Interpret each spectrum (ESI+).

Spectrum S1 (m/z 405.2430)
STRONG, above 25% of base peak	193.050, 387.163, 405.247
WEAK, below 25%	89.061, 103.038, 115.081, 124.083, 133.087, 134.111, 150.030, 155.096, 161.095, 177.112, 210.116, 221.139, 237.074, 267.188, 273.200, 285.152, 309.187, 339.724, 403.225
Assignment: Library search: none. No confident formula. Small ions: 103.038 C4H7O3+, 89.061 C4H9O2+. Retention time: 3.2 min.

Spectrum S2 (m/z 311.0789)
STRONG, above 25% of base peak	311.081 [C12H15N4O4S+ (precursor)]
WEAK, below 25%	108.046, 140.018 [C6H6NOS+], 141.169, 154.059, 156.013 [C6H6NO2S+], 156.077 [C6H10N3O2+], 158.007, 183.207, 186.032 [C6H8N3O2S+], 218.024 [C6H8N3O4S+ (loss of C6H7N)], 231.092, 245.107, 246.107, 247.113, 250.182, 253.140, 261.150, 264.874, 275.130, 293.137, 295.211
Assignment: [M+H]+ of C12H14N4O4S; best candidate, uncertain: Sulfadimethoxine, COc1cc(NS(=O)(=O)c2ccc(N)cc2)nc(OC)n1. Retention time: 3.5 min.
Structure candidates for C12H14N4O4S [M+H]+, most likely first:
- Sulfadimethoxine, COc1cc(NS(=O)(=O)c2ccc(N)cc2)nc(OC)n1 0.58
- sulphamoprine, COc1cc(OC)nc(NS(=O)(=O)c2ccc(N)cc2)n1 0.16
- Sulfadoxine, COc1ncnc(NS(=O)(=O)c2ccc(N)cc2)c1OC 0.15
- other 0.11

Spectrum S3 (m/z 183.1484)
STRONG, above 25% of base peak	156.139 [C9H18NO+ (loss of HCN)], 183.149 [C10H19N2O+ (precursor)]
WEAK, below 25%	74.935, 97.971, 113.137, 139.044, 141.960, 142.964, 143.073, 143.089, 155.150, 156.191, 157.146, 158.146, 159.969, 161.102
Assignment: C10H19N2O+; most likely C10H18N2O as [M+H]+. No structure assigned. Retention time: 3.3 min.

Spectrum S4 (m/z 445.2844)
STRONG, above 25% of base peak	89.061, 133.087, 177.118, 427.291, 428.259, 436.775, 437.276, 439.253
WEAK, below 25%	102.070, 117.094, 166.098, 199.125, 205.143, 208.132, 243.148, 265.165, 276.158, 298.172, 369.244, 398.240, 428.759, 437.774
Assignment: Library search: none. No confident formula. Neutral losses: NH3 to 428.259. Small ions: 89.061 C4H9O2+. Retention time: 3.3 min.

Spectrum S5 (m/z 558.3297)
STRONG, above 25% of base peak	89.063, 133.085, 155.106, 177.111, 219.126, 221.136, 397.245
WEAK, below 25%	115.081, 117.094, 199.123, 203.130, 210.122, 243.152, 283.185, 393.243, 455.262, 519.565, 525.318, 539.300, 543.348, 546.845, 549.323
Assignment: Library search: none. No confident formula. Retention time: 3.5 min.

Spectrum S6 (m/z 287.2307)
STRONG, above 25% of base peak	184.170 [C11H22NO+]
WEAK, below 25%	127.113, 185.172, 186.176, 226.117, 287.233 [C15H31N2O3+ (precursor)]
Assignment: [M+H]+ of C15H30N2O3; best candidate, uncertain: carboxymethyl-dimethyl-[3-(octanoylamino)propyl]azanium, CCCCCCCC(=O)NCCC[N+](C)(C)CC(=O)[O-]. A better scan would help confirm this. Retention time: 3.3 min.
Structure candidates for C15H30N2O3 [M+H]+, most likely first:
- carboxymethyl-dimethyl-[3-(octanoylamino)propyl]azanium, CCCCCCCC(=O)NCCC[N+](C)(C)CC(=O)[O-] 0.69
- other 0.31

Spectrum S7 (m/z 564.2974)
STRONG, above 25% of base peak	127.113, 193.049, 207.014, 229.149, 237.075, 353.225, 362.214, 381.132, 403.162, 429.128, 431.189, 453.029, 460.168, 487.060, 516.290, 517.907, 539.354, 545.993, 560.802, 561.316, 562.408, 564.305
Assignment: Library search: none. No confident formula. Neutral losses: CH4S to 516.290. Small ions: 127.113 C8H15O+. Retention time: 3.5 min.

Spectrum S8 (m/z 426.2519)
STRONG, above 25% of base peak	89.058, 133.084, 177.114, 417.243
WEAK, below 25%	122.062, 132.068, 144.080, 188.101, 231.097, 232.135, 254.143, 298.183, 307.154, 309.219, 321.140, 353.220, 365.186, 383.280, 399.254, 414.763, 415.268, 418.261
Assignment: Best ion formula, uncertain: C19H40NO7S+. This spectrum alone may not be enough to confirm it. Retention time: 3.3 min.

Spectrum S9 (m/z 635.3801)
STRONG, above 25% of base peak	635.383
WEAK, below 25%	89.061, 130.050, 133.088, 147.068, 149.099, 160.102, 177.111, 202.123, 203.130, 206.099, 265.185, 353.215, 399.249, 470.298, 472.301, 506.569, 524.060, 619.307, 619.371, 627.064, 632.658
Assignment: Best ion formula, uncertain: C28H59O15+. A better scan would help confirm this. Retention time: 3.0 min.

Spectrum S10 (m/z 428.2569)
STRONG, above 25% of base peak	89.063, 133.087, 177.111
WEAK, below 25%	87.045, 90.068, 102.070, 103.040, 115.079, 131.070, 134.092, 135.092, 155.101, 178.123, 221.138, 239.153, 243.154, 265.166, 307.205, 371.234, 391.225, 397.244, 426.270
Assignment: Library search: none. No confident formula. Small ions: 87.045 C4H7O2+. Retention time: 3.3 min.

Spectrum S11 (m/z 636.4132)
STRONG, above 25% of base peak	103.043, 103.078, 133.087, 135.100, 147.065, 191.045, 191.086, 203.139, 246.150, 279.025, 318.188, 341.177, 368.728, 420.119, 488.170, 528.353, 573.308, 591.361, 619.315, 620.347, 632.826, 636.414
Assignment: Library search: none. No confident formula. Small ions: 135.100 C6H15O3+. Retention time: 3.0 min.

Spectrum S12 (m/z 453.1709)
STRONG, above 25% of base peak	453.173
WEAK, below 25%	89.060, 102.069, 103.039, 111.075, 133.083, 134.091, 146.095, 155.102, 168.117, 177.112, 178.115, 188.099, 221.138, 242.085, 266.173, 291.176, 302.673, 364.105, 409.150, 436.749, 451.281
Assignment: Composition C20H30NaO10+; not identified further. Another ion of the same compound would help confirm this. Retention time: 3.3 min.

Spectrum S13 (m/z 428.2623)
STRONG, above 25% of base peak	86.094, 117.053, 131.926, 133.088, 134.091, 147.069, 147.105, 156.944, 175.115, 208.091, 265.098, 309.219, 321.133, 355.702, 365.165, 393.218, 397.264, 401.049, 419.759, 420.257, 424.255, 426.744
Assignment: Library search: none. No confident formula. Small ions: 117.053 C5H9O3+, 86.094 C5H12N+. Retention time: 3.2 min.

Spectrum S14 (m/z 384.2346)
STRONG, above 25% of base peak	89.061 [C4H9O2+], 133.086 [C6H13O3+], 155.099, 177.112 [C8H17O4+]
WEAK, below 25%	80.054, 87.048, 90.063, 91.064, 102.072, 116.071 [C5H10NO2+], 118.084 [C5H12NO2+], 146.094, 164.104 [C8H15NNaO+], 178.121, 187.115, 199.130 [C9H20NaO3+], 221.145, 243.150, 265.160, 309.192, 365.190, 384.230
Assignment: Best ion formula, uncertain: C18H35NNaO6+. Another ion of the same compound would help confirm this. Retention time: 3.2 min.

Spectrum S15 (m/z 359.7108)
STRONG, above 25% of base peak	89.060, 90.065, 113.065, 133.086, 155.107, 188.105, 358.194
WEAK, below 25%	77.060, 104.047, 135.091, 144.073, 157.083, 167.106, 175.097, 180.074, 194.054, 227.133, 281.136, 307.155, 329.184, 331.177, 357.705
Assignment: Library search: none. No confident formula. Small ions: 89.060 C4H9O2+, 77.060 C3H9O2+. Retention time: 3.1 min.

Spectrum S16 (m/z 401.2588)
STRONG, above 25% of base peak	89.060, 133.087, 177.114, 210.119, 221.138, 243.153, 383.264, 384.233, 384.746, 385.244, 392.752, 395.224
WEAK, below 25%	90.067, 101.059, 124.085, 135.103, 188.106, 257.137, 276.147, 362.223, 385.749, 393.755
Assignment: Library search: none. No confident formula. Neutral losses: NH3 to 384.233. Small ions: 89.060 C4H9O2+. Retention time: 3.2 min.

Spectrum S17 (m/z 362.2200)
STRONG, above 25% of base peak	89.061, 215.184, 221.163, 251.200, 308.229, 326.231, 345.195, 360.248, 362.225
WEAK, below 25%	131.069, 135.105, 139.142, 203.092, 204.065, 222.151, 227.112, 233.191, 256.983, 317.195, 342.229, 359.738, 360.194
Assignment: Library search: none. No confident formula. Neutral losses: NH3 to 345.195. Small ions: 89.061 C4H9O2+. Retention time: 3.2 min.

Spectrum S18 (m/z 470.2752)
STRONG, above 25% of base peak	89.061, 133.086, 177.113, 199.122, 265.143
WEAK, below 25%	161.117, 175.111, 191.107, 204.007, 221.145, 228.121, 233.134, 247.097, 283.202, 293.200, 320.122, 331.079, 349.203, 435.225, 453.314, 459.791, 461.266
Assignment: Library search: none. Ranked ion formulas (unconfirmed): C24H40NO8+, score 0.25. Small ions: 89.061 C4H9O2+. Retention time: 3.4 min.

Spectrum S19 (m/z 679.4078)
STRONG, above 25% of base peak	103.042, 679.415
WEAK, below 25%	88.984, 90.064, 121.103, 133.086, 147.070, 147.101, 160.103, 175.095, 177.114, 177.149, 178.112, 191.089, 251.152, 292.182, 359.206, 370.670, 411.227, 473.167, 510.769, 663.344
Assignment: Best ion formula, uncertain: C30H63O16+. A better scan would help confirm this. Retention time: 3.1 min.

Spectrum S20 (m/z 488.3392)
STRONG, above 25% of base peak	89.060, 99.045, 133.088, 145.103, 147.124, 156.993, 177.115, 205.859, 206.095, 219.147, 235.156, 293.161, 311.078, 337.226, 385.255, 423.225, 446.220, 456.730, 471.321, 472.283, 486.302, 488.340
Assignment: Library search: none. No confident formula. Small ions: 147.124 C5H15N4O+, 89.060 C4H9O2+. Retention time: 3.4 min.

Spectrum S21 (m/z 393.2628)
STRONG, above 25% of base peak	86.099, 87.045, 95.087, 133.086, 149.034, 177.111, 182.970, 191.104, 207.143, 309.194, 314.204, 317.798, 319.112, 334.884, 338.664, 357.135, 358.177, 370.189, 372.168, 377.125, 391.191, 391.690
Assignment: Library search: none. No confident formula. Small ions: 95.087 C7H11+, 87.045 C4H7O2+. Retention time: 3.2 min.

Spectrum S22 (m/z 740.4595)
STRONG, above 25% of base peak	740.464 [C32H70NO17+ (precursor)]
WEAK, below 25%	89.061 [C4H9O2+], 133.086 [C6H13O3+], 161.111, 177.112 [C8H17O4+], 178.118, 221.124, 265.173, 292.172, 397.250 [C29H33O+], 420.934, 657.152, 695.328, 705.418 [C32H65O16+ (loss of H2O + NH3)], 723.438 [C32H67O17+ (loss of NH3)], 723.505, 724.454, 725.472, 726.446, 734.809, 737.481, 738.384
Assignment: Likely HO-PEG16-OH, OCCOCCOCCOCCOCCOCCOCCOCCOCCOCCOCCOCCOCCOCCOCCOCCO (C32H66O17, [M+NH4]+). A better scan would help confirm this. Retention time: 3.2 min.
Structure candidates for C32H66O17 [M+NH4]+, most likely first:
- HO-PEG16-OH, OCCOCCOCCOCCOCCOCCOCCOCCOCCOCCOCCOCCOCCOCCOCCOCCO 0.77
- other 0.23

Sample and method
Organism: Homo sapiens
Instrument: maXis
Preparation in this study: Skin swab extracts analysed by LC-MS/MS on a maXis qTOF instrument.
Material: skin swab extract
Data set: skin swabs
